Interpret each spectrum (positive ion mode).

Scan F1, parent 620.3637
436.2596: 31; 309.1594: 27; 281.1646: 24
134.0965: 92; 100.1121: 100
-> Small ions: 134.0965 C9H12N+, 100.1121 C6H14N+. It comes off at 9.2 min.

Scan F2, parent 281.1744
267.1589: 45 <C15H23O4+>; 249.1486: 38 <C15H21O3+>; 249.1122: 14
221.1174: 45 <C13H17O3+>; 213.1274: 11 <C15H17O+>; 203.1432: 13 <C14H19O+>
185.1324: 10 <C14H17+>; 137.0597: 100 <C8H9O2+>; 111.0440: 10 <C6H7O2+>
107.0855: 15 <C8H11+>
-> Ion C16H25O4+, likely [M+H]+ of C16H24O4; structure open. It comes off at 9.2 min.

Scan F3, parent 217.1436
217.1416: 9 <precursor>; 203.1278: 58 <C10H19O4+>; 157.1224: 10 <C9H17O2+ (piece *CCCCCCCC(=O)OC)>
153.0910: 20 <C9H13O2+>; 135.0804: 24 <C9H11O+>; 125.0961: 100 <C8H13O+>
107.0855: 27 <C8H11+>; 97.1012: 69 <C7H13+>; 83.0857: 17 <C6H11+>
79.0544: 6 <C6H7+>
-> [M+H]+ of C11H20O4, probably Dimethyl azelate, COC(=O)CCCCCCCC(=O)OC. It comes off at 9.2 min.
Ranked candidates for C11H20O4 [M+H]+: Dimethyl azelate, COC(=O)CCCCCCCC(=O)OC 71%; 10-Methoxy-10-oxodecanoic acid, COC(=O)CCCCCCCCC(=O)O 4%; something else 25%

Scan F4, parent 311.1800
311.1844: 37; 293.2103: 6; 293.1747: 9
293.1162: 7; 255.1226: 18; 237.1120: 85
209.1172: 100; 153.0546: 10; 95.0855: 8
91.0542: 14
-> Small ions: 95.0855 C7H11+, 91.0542 C7H7+. It comes off at 9.3 min.

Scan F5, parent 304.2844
286.2513: 5; 256.2635: 6 <C16H34NO+>; 209.1537: 5
177.1275: 6; 127.1118: 6 <C8H15O+>; 122.0812: 100 <C4H12NO3+>
118.0862: 11 <C5H12NO2+>; 109.1012: 5 <C8H13+>; 86.0602: 9 <C4H8NO+>
85.1013: 12 <C6H13+>
-> Ion C17H38NO3+, likely [M+H]+ of C17H37NO3; structure open. It comes off at 9.3 min.
Ranked candidates for C17H37NO3 [M+H]+: N,N-bis(2-hydroxyethyl)tridecan-1-amine oxide, CCCCCCCCCCCCC[N+]([O-])(CCO)CCO 46%; something else 54%

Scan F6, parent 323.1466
323.1465: 100 <precursor>; 305.1169: 2; 251.1255: 11 <C12H20NaO4+>
133.1013: 1 <C10H13+>; 121.1012: 1 <C9H13+>; 119.0856: 2 <C9H11+>
107.0856: 1 <C8H11+>; 95.0857: 1 <C7H11+>; 93.0700: 1 <C7H9+>
81.0702: 1 <C6H9+>
-> Ion formula probably C15H24NaO6+. It comes off at 9.3 min.

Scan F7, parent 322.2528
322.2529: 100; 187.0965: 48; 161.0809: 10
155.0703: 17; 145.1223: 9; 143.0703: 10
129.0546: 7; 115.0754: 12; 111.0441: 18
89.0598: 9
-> Small ions: 145.1223 C8H17O2+, 115.0754 C6H11O2+, 111.0441 C6H7O2+, 89.0598 C4H9O2+. Often a marker: 89.0598 (polyethylene glycol unit); isomers are possible. It comes off at 9.3 min.

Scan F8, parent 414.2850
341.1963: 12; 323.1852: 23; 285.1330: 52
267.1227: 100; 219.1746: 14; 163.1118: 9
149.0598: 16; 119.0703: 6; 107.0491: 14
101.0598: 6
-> Ion formula C22H40NO6+; adduct and structure open. Some main peaks are unassigned, so the spectrum may be mixed. It comes off at 9.3 min.

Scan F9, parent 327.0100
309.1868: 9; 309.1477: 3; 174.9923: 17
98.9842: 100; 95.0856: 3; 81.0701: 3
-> Ion formula probably C9H19Cl3O4P+. It comes off at 9.3 min.
Ranked candidates for C9H18Cl3O4P [M+H]+: Tris(2-chloropropyl) phosphate, CC(Cl)COP(=O)(OCC(C)Cl)OCC(C)Cl 36%; Tris(1-chloro-2-propyl)phosphate, CC(CCl)OP(=O)(OC(C)CCl)OC(C)CCl 17%; bis(1-chloropropan-2-yl) 2-chloropropyl phosphate, CC(Cl)COP(=O)(OC(C)CCl)OC(C)CCl 6%; 1-chloropropan-2-yl bis(2-chloropropyl) phosphate, CC(Cl)COP(=O)(OCC(C)Cl)OC(C)CCl 4%; Tris(3-chloropropyl) phosphate, O=P(OCCCCl)(OCCCCl)OCCCCl 4%; something else 33%

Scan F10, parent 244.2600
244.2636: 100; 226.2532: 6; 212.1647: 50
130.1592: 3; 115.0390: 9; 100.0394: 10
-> Not annotated. It comes off at 9.4 min.

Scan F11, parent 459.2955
295.2267: 100 <C18H31O3+>; 277.2162: 51 <C18H29O2+>; 165.1276: 11 <C11H17O+>
147.1169: 9 <C11H15+>; 139.1118: 11 <C9H15O+>; 121.1013: 12 <C9H13+>
113.0962: 13 <C7H13O+>; 95.0856: 13 <C7H11+>; 93.0700: 9 <C7H9+>
81.0701: 10 <C6H9+>
-> Ion formula probably C24H43O8+. This scan alone may not settle the call. It comes off at 9.4 min.

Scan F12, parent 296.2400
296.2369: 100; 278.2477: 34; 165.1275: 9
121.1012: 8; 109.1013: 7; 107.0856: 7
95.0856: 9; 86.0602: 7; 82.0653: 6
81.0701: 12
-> Small ions: 121.1012 C9H13+, 109.1013 C8H13+, 107.0856 C8H11+, 95.0856 C7H11+, 86.0602 C4H8NO+, 82.0653 C5H8N+, 81.0701 C6H9+. It comes off at 9.4 min.

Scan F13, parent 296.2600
278.2477: 100 <C18H32NO+>; 121.1012: 22 <C9H13+>; 109.1013: 17 <C8H13+>
107.0856: 17 <C8H11+>; 95.0856: 25 <C7H11+>; 93.0700: 14 <C7H9+>
86.0602: 19 <C4H8NO+>; 82.0653: 17 <C5H8N+>; 81.0701: 27 <C6H9+>
79.0545: 14 <C6H7+>
-> A weak lead: SPB 18:3;O2, C18H33NO2, [M+H]+. It comes off at 9.4 min.

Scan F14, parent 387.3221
319.2272: 36; 133.1016: 18 <C10H13+>; 121.1012: 21 <C9H13+>
119.0856: 20 <C9H11+>; 115.0867: 100 <C5H11N2O+>; 107.0855: 19 <C8H11+>
105.0700: 18 <C8H9+>; 95.0856: 25 <C7H11+>; 93.0699: 23 <C7H9+>
81.0702: 22 <C6H9+>
-> [M+H]+ of C21H42N2O4; a weak lead is 3-hydroxyhexadecanoyl ornithine, CCCCCCCCCCCCCC(O)CC(=O)NC(CCCN)C(=O)O or something close to it. Likely class: Carboxylic acids and derivatives. This scan alone may not settle the call. It comes off at 9.5 min.
Ranked candidates for C21H42N2O4 [M+H]+: 3-hydroxyhexadecanoyl ornithine, CCCCCCCCCCCCCC(O)CC(=O)NC(CCCN)C(=O)O 46%; something else 54%

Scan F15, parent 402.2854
402.2853: 31 <precursor>; 286.2010: 100 <C15H28NO4+>; 230.1389: 11 <C11H20NO4+>
172.1333: 10 <C9H18NO2+>
-> Ion formula probably C21H40NO6+. It comes off at 9.5 min.

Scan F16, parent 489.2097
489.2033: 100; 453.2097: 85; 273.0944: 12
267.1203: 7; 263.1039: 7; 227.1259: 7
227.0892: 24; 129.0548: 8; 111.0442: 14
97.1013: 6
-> Small ions: 129.0548 C6H9O3+, 111.0442 C6H7O2+, 97.1013 C7H13+. Ranked ion formulas (unconfirmed): C24H34NaO9+ (score 0.35, explains 100%). It comes off at 9.5 min.

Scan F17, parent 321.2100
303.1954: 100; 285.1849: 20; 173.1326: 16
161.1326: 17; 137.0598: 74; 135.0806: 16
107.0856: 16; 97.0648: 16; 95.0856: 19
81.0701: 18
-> Small ions: 173.1326 C13H17+, 161.1326 C12H17+, 107.0856 C8H11+, 97.0648 C6H9O+, 95.0856 C7H11+, 81.0701 C6H9+. It comes off at 9.5 min.

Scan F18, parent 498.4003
463.3631: 36 <C25H51O7+>; 283.1749: 44 <C12H27O7+>; 177.1124: 24 <C8H17O4+>
133.0860: 69 <C6H13O3+>; 111.1169: 14 <C8H15+>; 97.1012: 20 <C7H13+>
95.0856: 8 <C7H11+>; 89.0598: 100 <C4H9O2+>; 83.0857: 16 <C6H11+>
81.0701: 7 <C6H9+>
-> [M+NH4]+ of C25H52O8; a weak lead is CCCCCCCCCCCOCCOCCOCCOCCOCCOCCOCCO or something close to it. It comes off at 9.6 min.
Ranked candidates for C25H52O8 [M+NH4]+: CCCCCCCCCCCC(O)COCCOCCOCCOCCOCCOCCO (in silico) 10%; CCCCCCCCCCCOCCOCCOCCOCCOCCOCCOCCO 4%; something else 86%

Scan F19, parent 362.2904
309.2416: 73 <C19H33O3+>; 295.2262: 98 <C18H31O3+>; 277.2157: 100 <C18H29O2+>
185.1171: 31 <C10H17O3+>; 139.1116: 36 <C9H15O+>; 125.0960: 23 <C8H13O+>
121.1010: 32 <C9H13+>; 113.0959: 68 <C7H13O+>; 95.0854: 30 <C7H11+>
85.1012: 44 <C6H13+>
-> A weak lead: FA 18:1;O3 methyl ester, C19H36O5, [M+NH4]+. It comes off at 9.6 min.

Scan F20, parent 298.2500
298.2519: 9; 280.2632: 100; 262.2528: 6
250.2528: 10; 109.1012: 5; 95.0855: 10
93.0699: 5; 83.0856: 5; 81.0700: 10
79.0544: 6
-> Small ions: 109.1012 C8H13+, 95.0855 C7H11+, 93.0699 C7H9+, 81.0700 C6H9+, 79.0544 C6H7+. It comes off at 9.6 min.

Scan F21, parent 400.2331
365.1964: 20 <C20H29O6+>; 309.1331: 14; 277.1435: 68
221.0812: 17; 191.1068: 100 <C12H15O2+>; 135.0441: 7 <C8H7O2+>
87.0442: 6 <C4H7O2+>
-> Ion C20H34NO7+, likely [M+NH4]+ of C20H30O7; structure open. It comes off at 9.6 min.

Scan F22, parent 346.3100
346.3103: 100 <precursor>; 278.2195: 2; 247.2058: 3 <C17H27O+>
234.1853: 4 <C15H24NO+>; 233.1902: 31 <C16H25O+>; 135.0805: 6 <C9H11O+>
114.1278: 25 <C7H16N+>; 100.1122: 3 <C6H14N+>; 95.0856: 2 <C7H11+>
81.0701: 2 <C6H9+>
-> Ion formula probably C23H40NO+. This scan alone may not settle the call. It comes off at 9.7 min.

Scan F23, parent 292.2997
292.2993: 100 <precursor>; 251.1648: 4; 250.1810: 1
248.2374: 1 <C17H30N+>; 195.1018: 2; 137.1325: 1 <C10H17+>
123.1169: 1 <C9H15+>; 109.1013: 2 <C8H13+>; 95.0856: 3 <C7H11+>
81.0701: 2 <C6H9+>
-> Ion formula probably C20H38N+. It comes off at 9.7 min.
Ranked candidates for C20H37N [M+H]+: CC(C)C1CCC2C(CCC3C(C)(CN)CCCC23C)C1 11%; CC1=C(CCC(C)CC=CC(C)CCN)C(C)(C)CCC1 8%; CC1=C(CCC(C)C=CCC(C)CCN)C(C)(C)CCC1 8%; something else 73%

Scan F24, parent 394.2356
359.1847: 57; 291.1953: 73; 259.1540: 100 <C13H23O5+>
133.1013: 51 <C10H13+>; 109.1014: 42 <C8H13+>; 109.0649: 50 <C7H9O+>
95.0856: 58 <C7H11+>; 93.0700: 55 <C7H9+>; 89.0597: 39
81.0702: 58 <C6H9+>
-> Ion formula probably C19H37ClNO5+. This scan alone may not settle the call. It comes off at 9.7 min.

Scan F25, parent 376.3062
376.3010: 22; 191.1797: 31 <C14H23+>; 153.1276: 18 <C10H17O+>
151.0967: 55 <C6H15O4+>; 135.1169: 100 <C10H15+>; 121.1013: 22 <C9H13+>
109.1013: 23 <C8H13+>; 107.0857: 27 <C8H11+>; 95.0857: 33 <C7H11+>
89.0599: 30
-> Ion C20H42NO5+, likely [M+NH4]+ of C20H38O5; structure open. It comes off at 9.7 min.

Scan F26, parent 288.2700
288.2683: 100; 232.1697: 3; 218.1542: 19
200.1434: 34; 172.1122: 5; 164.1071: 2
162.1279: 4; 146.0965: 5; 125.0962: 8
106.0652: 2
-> Small ions: 162.1279 C11H16N+, 146.0965 C10H12N+. It comes off at 9.8 min.

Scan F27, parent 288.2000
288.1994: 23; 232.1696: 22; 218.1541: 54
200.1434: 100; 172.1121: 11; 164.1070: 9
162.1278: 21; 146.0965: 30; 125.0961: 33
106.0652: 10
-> Small ions: 125.0961 C8H13O+. It comes off at 9.8 min.

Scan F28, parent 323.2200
323.2209: 16 <precursor>; 305.2112: 48 <C19H29O3+>; 277.2164: 10 <C18H29O2+>
259.2057: 12 <C18H27O+>; 251.0704: 13; 137.0599: 100 <C8H9O2+>
111.0441: 14 <C6H7O2+>; 109.1013: 8 <C8H13+>; 95.0856: 11 <C7H11+>
81.0701: 13 <C6H9+>
-> Ion C19H31O4+, likely [M+H]+ of C19H30O4; structure open. It comes off at 9.8 min.

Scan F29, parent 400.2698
327.1801: 15 <C17H27O6+>; 277.1797: 36; 233.1536: 7
221.1174: 100; 191.1431: 86 <C13H19O+>; 177.0911: 19 <C11H13O2+>
135.0804: 100 <C9H11O+>; 133.0860: 5; 89.0598: 4
-> Ion C21H38NO6+, likely [M+NH4]+ of C21H34O6; structure open. It comes off at 9.8 min.
Ranked candidates for C21H34O6 [M+NH4]+: Cc1c(CCC(=O)OCCOCCOCCO)cc(C(C)(C)C)c(O)c1C (in silico) 10%; something else 90%

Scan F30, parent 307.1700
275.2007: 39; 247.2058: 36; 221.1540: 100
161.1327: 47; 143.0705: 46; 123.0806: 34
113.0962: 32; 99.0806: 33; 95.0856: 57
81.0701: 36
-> Small ions: 161.1327 C12H17+, 143.0705 C7H11O3+, 123.0806 C8H11O+, 113.0962 C7H13O+, 99.0806 C6H11O+, 95.0856 C7H11+, 81.0701 C6H9+. Ranked ion formulas (unconfirmed): C21H23O2+ (score 0.42, explains 84%). It comes off at 9.9 min.

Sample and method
Source given for the study: environmental samples
MS platform: Q Exactive
Extract: solid-phase extraction (PPL)
Material: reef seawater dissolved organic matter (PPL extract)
Setting: coral reef, Moorea
Title: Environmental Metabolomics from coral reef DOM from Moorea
